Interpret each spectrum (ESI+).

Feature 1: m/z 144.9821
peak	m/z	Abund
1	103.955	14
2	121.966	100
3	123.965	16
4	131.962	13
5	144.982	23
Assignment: Reads as inorganic or metal-containing ion. Estimated probability 0.80. Observed at 10.0 min.

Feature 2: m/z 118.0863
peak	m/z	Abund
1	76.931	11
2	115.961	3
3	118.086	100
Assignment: Ion formula probably C5H12NO2+. This scan alone may not settle the call. Observed at 10.0 min.

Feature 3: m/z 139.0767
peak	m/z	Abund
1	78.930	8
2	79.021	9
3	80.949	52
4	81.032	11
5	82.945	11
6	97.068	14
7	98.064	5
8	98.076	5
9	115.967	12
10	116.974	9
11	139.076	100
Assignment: Ion formula probably C8H11O2+. This scan alone may not settle the call. Observed at 10.0 min.

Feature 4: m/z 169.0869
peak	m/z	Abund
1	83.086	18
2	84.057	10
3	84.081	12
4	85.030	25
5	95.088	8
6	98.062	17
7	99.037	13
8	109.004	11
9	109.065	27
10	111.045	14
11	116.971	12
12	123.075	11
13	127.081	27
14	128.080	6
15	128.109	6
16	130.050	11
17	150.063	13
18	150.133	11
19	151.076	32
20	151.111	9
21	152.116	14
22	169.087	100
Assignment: Mass differences fit H2O to 151.076, C2H4O2 to 109.065, C3H2O3 to 83.086. Observed at 9.9 min.

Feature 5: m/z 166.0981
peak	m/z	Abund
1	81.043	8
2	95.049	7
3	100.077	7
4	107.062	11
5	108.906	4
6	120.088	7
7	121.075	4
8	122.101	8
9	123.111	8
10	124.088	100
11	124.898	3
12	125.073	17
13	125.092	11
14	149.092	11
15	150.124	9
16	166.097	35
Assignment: Ion formula probably C8H12N3O+. This scan alone may not settle the call. Observed at 10.0 min.

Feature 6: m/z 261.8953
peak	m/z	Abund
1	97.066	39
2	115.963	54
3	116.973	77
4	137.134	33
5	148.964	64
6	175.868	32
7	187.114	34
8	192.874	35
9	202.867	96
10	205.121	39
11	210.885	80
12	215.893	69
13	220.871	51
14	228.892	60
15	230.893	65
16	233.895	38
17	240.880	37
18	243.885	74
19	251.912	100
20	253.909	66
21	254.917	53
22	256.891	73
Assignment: Ion formula probably C4H2BrNNaO6+. This scan alone may not settle the call. Much of the strong signal is not assigned to this ion. Observed at 9.9 min.

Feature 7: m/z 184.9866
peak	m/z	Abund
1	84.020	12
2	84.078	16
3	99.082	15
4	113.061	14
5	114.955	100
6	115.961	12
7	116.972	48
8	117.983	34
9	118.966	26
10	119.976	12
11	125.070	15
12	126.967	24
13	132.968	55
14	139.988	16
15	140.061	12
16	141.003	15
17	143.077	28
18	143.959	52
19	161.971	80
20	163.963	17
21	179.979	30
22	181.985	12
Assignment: Reads as inorganic or metal-containing ion. Estimated probability 0.80. Observed at 9.9 min.

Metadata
Instrument: maXis
Preparation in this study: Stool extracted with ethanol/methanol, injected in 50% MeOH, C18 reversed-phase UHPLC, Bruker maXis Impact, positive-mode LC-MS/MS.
Run type: pooled QC
Project: CMI - UVA Fecal Metabolomics 10.11.2018
Tags: CMI, GNPS, Fecal, Metabolomics
MassIVE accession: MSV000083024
